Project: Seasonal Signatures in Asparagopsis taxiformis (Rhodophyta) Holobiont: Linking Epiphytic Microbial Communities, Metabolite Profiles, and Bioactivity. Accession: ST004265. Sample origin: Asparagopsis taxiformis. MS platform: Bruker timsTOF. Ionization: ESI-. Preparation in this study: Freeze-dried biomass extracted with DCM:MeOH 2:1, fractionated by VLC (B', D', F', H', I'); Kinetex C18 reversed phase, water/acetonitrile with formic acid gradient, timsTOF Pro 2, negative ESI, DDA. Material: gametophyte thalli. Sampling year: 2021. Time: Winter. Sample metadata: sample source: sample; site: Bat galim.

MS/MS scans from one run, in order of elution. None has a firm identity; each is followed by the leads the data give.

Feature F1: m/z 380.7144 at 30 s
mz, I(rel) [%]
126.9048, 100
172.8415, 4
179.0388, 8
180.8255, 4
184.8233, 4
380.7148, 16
Likely inorganic or metal-containing ion. Estimated probability 0.80.

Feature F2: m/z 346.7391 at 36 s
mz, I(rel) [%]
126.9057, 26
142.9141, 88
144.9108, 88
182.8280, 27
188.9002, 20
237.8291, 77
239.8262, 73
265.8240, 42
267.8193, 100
Likely inorganic or metal-containing ion. Estimated probability 0.80.

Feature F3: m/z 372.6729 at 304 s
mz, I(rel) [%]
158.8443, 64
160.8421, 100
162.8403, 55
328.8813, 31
Likely inorganic or metal-containing ion. A better scan would help confirm this. Estimated probability 0.78.
